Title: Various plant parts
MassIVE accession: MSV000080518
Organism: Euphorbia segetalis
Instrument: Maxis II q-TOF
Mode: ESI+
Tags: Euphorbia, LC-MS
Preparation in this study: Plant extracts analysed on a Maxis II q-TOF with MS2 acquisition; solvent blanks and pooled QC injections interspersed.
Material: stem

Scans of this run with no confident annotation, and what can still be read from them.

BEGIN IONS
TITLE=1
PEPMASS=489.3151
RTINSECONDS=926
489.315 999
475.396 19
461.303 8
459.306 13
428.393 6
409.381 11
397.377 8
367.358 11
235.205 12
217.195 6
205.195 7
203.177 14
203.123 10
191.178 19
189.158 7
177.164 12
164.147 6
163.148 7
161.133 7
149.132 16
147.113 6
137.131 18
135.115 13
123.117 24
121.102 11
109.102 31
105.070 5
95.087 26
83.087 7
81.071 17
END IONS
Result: Candidate ion formulas, none certain: C28H45N2O3S+, score 0.15. Neutral losses: CH2O to 459.306. Fragments with one fitting formula: 121.102 C9H13+, 109.102 C8H13+, 95.087 C7H11+, 81.071 C6H9+.

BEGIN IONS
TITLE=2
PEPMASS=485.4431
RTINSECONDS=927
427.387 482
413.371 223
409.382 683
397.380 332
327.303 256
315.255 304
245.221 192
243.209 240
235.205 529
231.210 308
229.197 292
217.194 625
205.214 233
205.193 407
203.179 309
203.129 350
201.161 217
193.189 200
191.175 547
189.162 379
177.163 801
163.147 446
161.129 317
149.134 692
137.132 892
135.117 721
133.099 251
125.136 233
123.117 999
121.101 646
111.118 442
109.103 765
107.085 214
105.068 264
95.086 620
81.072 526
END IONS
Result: Tentative composition C32H57N2O+. Confidence 0.65.
Assigned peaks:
- 95.086 C7H11+
- 105.068 C8H9+
- 107.085 C8H11+
- 109.103 C8H13+
- 111.118 C8H15+
- 121.101 C9H13+
- 123.117 C9H15+
- 133.099 C10H13+
- 135.117 C10H15+
- 137.132 C10H17+
- 149.134 C11H17+
- 163.147 C12H19+
- 177.163 C13H21+
- 189.162 C14H21+
- 201.161 C15H21+
- 203.179 C15H23+
- 205.193 C15H25+
- 217.194 C16H25+
- 231.210 C17H27+
- 235.205 C16H27O+
- 243.209 C18H27+
- 327.303 C24H39+
- 397.380 C29H49+ (C3H8N2O lost)
- 409.382 C30H49+ (C2H8N2O lost)

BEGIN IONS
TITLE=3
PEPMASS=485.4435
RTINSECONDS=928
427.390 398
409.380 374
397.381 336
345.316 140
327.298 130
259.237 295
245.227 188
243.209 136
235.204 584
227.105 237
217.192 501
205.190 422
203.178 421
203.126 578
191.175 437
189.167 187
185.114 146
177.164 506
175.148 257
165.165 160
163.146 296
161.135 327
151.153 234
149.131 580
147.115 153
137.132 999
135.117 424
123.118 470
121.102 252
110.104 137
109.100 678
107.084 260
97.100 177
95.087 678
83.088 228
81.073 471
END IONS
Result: Tentative composition C32H57N2O+. This ion alone may not settle the call. Confidence 0.69.
Assigned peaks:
- 95.087 C7H11+
- 97.100 C7H13+
- 107.084 C8H11+
- 109.100 C8H13+
- 121.102 C9H13+
- 123.118 C9H15+
- 135.117 C10H15+
- 137.132 C10H17+
- 147.115 C11H15+
- 149.131 C11H17+
- 165.165 C12H21+
- 175.148 C13H19+
- 177.164 C13H21+
- 203.178 C15H23+
- 217.192 C16H25+
- 235.204 C16H27O+
- 243.209 C18H27+
- 245.227 C18H29+
- 345.316 C24H41O+
- 397.381 C29H49+ (C3H8N2O lost)
- 409.380 C30H49+ (C2H8N2O lost)
- 427.390 C30H51O+ (C2H6N2 lost)

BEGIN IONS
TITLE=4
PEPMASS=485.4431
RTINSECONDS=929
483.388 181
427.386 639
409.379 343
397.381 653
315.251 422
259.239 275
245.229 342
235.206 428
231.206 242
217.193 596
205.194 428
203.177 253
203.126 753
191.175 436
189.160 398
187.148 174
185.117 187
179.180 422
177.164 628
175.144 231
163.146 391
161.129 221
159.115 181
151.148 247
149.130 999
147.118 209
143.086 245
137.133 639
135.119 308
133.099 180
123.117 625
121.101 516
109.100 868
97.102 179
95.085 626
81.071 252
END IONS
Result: Fragments with one fitting formula: 137.133 C10H17+, 97.102 C7H13+, 81.071 C6H9+.

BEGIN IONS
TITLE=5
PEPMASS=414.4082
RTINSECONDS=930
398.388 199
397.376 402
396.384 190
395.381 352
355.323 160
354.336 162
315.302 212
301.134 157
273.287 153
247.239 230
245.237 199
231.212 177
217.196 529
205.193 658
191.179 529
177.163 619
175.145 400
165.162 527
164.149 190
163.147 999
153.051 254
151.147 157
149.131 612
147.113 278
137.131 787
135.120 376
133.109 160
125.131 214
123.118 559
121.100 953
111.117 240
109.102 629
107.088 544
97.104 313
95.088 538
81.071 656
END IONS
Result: The ion is C29H52N+. This scan alone may not settle the call. Confidence 0.97.
Assigned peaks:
- 81.071 C6H9+
- 109.102 C8H13+
- 111.117 C8H15+
- 121.100 C9H13+
- 123.118 C9H15+
- 125.131 C9H17+
- 137.131 C10H17+
- 149.131 C11H17+
- 151.147 C11H19+
- 163.147 C12H19+
- 165.162 C12H21+
- 177.163 C13H21+
- 191.179 C14H23+
- 205.193 C15H25+
- 217.196 C16H25+
- 231.212 C17H27+
- 247.239 C18H31+
- 315.302 C23H39+ (C6H13N lost)

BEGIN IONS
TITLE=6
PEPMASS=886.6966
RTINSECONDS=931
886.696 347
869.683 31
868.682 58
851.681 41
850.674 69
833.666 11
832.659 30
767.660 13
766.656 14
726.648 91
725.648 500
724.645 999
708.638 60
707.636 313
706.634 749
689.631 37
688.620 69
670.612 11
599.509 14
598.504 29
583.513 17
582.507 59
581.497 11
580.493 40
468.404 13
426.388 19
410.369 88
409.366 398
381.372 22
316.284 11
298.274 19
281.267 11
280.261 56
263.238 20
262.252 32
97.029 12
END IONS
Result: Tentatively the lipid HexCer 44:2;O5 (C50H95NO11, [M+H]+). This scan alone may not settle the call. Confidence 0.61.
Assigned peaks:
- 280.261 C18H34NO+
- 409.366 C26H49O3+
- 580.493 C35H66NO5+
- 582.507 C35H68NO5+
- 688.620 C44H82NO4+
- 706.634 C44H84NO5+
- 724.645 C44H86NO6+
- 850.674 C50H92NO9+ (2 H2O lost)
- 868.682 C50H94NO10+ (H2O lost)
- 886.696 C50H96NO11+ (precursor)

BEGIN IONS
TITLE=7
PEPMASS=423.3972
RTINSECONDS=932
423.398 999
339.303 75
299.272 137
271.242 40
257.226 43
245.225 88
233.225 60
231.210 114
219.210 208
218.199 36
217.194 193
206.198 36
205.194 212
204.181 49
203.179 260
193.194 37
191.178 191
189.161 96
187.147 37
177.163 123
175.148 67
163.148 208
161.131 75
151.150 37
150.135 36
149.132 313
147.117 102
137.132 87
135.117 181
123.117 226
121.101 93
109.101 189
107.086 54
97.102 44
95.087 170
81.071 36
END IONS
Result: Tentative composition C31H51+. Confidence 0.81.
Assigned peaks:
- 81.071 C6H9+
- 95.087 C7H11+
- 97.102 C7H13+
- 107.086 C8H11+
- 109.101 C8H13+
- 121.101 C9H13+
- 123.117 C9H15+
- 135.117 C10H15+
- 137.132 C10H17+
- 147.117 C11H15+
- 149.132 C11H17+
- 161.131 C12H17+
- 163.148 C12H19+
- 175.148 C13H19+
- 177.163 C13H21+
- 187.147 C14H19+
- 189.161 C14H21+
- 191.178 C14H23+
- 193.194 C14H25+
- 203.179 C15H23+
- 205.194 C15H25+
- 217.194 C16H25+
- 219.210 C16H27+
- 231.210 C17H27+
- 233.225 C17H29+
- 245.225 C18H29+
- 257.226 C19H29+
- 271.242 C20H31+
- 299.272 C22H35+
- 339.303 C25H39+ (C6H12 lost)
- 423.398 C31H51+ (precursor)

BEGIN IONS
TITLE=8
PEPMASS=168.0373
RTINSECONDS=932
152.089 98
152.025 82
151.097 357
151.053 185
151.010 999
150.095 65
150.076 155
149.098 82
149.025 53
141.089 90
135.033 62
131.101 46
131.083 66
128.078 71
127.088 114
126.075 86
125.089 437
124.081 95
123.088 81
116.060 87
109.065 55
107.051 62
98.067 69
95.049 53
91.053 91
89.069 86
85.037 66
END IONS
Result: Neutral losses: NH3 to 151.010.

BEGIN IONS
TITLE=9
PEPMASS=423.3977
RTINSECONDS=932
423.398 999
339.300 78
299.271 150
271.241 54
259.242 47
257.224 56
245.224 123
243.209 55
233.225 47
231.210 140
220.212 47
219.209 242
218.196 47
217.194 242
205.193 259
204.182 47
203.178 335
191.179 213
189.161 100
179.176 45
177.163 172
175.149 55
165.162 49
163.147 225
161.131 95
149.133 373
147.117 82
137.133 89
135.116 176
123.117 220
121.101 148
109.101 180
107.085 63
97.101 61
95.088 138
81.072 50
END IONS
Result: Tentative composition C31H51+. Confidence 0.81.
Assigned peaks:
- 97.101 C7H13+
- 107.085 C8H11+
- 109.101 C8H13+
- 121.101 C9H13+
- 123.117 C9H15+
- 135.116 C10H15+
- 137.133 C10H17+
- 147.117 C11H15+
- 149.133 C11H17+
- 161.131 C12H17+
- 163.147 C12H19+
- 165.162 C12H21+
- 175.149 C13H19+
- 177.163 C13H21+
- 191.179 C14H23+
- 203.178 C15H23+
- 205.193 C15H25+
- 217.194 C16H25+
- 219.209 C16H27+
- 231.210 C17H27+
- 233.225 C17H29+
- 243.209 C18H27+
- 245.224 C18H29+
- 257.224 C19H29+
- 259.242 C19H31+
- 271.241 C20H31+
- 299.271 C22H35+
- 339.300 C25H39+ (C6H12 lost)
- 423.398 C31H51+ (precursor)

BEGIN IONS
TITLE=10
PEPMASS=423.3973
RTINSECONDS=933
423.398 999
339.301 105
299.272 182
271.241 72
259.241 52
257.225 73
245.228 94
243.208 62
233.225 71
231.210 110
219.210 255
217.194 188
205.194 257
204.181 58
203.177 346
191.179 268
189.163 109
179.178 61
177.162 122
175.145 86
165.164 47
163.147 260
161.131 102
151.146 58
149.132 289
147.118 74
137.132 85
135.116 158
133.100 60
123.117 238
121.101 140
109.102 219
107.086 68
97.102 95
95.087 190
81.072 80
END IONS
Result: Tentative composition C31H51+. Confidence 0.81.
Assigned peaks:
- 95.087 C7H11+
- 97.102 C7H13+
- 107.086 C8H11+
- 109.102 C8H13+
- 121.101 C9H13+
- 123.117 C9H15+
- 133.100 C10H13+
- 135.116 C10H15+
- 137.132 C10H17+
- 147.118 C11H15+
- 149.132 C11H17+
- 151.146 C11H19+
- 161.131 C12H17+
- 163.147 C12H19+
- 165.164 C12H21+
- 177.162 C13H21+
- 179.178 C13H23+
- 189.163 C14H21+
- 191.179 C14H23+
- 203.177 C15H23+
- 205.194 C15H25+
- 217.194 C16H25+
- 219.210 C16H27+
- 231.210 C17H27+
- 233.225 C17H29+
- 243.208 C18H27+
- 245.228 C18H29+
- 257.225 C19H29+
- 259.241 C19H31+
- 271.241 C20H31+
- 299.272 C22H35+
- 339.301 C25H39+ (C6H12 lost)
- 423.398 C31H51+ (precursor)

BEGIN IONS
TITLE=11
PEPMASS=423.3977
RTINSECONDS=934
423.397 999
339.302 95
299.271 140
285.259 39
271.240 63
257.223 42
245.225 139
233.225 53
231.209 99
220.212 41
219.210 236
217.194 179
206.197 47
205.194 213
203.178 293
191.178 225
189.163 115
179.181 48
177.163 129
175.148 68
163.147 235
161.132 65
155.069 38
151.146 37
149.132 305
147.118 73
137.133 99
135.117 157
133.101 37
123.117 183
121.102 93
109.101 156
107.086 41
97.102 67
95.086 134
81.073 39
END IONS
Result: Tentative composition C31H51+. Confidence 0.81.
Assigned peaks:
- 95.086 C7H11+
- 97.102 C7H13+
- 107.086 C8H11+
- 109.101 C8H13+
- 121.102 C9H13+
- 123.117 C9H15+
- 133.101 C10H13+
- 135.117 C10H15+
- 137.133 C10H17+
- 147.118 C11H15+
- 149.132 C11H17+
- 161.132 C12H17+
- 163.147 C12H19+
- 175.148 C13H19+
- 177.163 C13H21+
- 179.181 C13H23+
- 189.163 C14H21+
- 191.178 C14H23+
- 203.178 C15H23+
- 205.194 C15H25+
- 217.194 C16H25+
- 219.210 C16H27+
- 231.209 C17H27+
- 233.225 C17H29+
- 245.225 C18H29+
- 257.223 C19H29+
- 271.240 C20H31+
- 285.259 C21H33+
- 299.271 C22H35+
- 339.302 C25H39+ (C6H12 lost)
- 423.397 C31H51+ (precursor)

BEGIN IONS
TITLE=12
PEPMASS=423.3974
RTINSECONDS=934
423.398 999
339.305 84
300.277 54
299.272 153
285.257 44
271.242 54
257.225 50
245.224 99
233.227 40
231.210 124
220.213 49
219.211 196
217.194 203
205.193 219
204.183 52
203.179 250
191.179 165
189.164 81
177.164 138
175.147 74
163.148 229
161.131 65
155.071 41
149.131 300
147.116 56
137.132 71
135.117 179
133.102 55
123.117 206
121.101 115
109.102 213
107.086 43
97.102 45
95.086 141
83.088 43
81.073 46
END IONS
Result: Tentative composition C31H51+. Confidence 0.81.
Assigned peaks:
- 95.086 C7H11+
- 97.102 C7H13+
- 107.086 C8H11+
- 109.102 C8H13+
- 121.101 C9H13+
- 123.117 C9H15+
- 133.102 C10H13+
- 135.117 C10H15+
- 137.132 C10H17+
- 147.116 C11H15+
- 149.131 C11H17+
- 161.131 C12H17+
- 163.148 C12H19+
- 175.147 C13H19+
- 177.164 C13H21+
- 189.164 C14H21+
- 191.179 C14H23+
- 203.179 C15H23+
- 205.193 C15H25+
- 217.194 C16H25+
- 219.211 C16H27+
- 231.210 C17H27+
- 233.227 C17H29+
- 245.224 C18H29+
- 257.225 C19H29+
- 271.242 C20H31+
- 285.257 C21H33+
- 299.272 C22H35+
- 339.305 C25H39+ (C6H12 lost)
- 423.398 C31H51+ (precursor)

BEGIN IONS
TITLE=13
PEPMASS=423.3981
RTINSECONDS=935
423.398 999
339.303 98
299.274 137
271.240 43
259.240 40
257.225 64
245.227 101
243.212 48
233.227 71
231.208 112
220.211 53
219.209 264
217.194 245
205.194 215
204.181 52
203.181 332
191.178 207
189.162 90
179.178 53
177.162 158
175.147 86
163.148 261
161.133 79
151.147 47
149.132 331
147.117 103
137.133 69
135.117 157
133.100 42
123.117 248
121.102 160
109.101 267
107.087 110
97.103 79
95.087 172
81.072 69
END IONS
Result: Tentative composition C31H51+. Confidence 0.81.
Assigned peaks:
- 95.087 C7H11+
- 97.103 C7H13+
- 107.087 C8H11+
- 109.101 C8H13+
- 121.102 C9H13+
- 123.117 C9H15+
- 133.100 C10H13+
- 135.117 C10H15+
- 137.133 C10H17+
- 147.117 C11H15+
- 149.132 C11H17+
- 151.147 C11H19+
- 161.133 C12H17+
- 163.148 C12H19+
- 175.147 C13H19+
- 177.162 C13H21+
- 179.178 C13H23+
- 189.162 C14H21+
- 191.178 C14H23+
- 203.181 C15H23+
- 205.194 C15H25+
- 217.194 C16H25+
- 219.209 C16H27+
- 231.208 C17H27+
- 233.227 C17H29+
- 243.212 C18H27+
- 245.227 C18H29+
- 257.225 C19H29+
- 259.240 C19H31+
- 271.240 C20H31+
- 299.274 C22H35+
- 339.303 C25H39+ (C6H12 lost)
- 423.398 C31H51+ (precursor)

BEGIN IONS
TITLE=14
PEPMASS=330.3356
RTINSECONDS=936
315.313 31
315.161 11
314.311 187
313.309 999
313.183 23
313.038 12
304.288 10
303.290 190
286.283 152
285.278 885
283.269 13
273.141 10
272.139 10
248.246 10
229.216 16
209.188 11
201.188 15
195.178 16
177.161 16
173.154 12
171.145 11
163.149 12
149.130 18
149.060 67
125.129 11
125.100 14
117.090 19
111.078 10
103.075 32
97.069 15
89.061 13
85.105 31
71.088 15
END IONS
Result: Tentatively the lipid FA 18:0 ethyl ester (C20H40O2, [M+NH4]+). Confidence 0.53.
Assigned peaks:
- 285.278 C18H37O2+ (C2H7N lost)
- 313.309 C20H41O2+ (NH3 lost)

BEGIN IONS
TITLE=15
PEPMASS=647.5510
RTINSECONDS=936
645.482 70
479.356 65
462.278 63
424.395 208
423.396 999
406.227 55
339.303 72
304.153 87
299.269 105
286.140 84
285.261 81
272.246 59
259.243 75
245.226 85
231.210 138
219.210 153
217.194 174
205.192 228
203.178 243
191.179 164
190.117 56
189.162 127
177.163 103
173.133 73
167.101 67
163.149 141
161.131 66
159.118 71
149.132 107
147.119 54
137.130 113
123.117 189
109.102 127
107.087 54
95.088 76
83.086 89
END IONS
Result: Fragments with one fitting formula: 163.149 C12H19+, 109.102 C8H13+, 83.086 C6H11+.
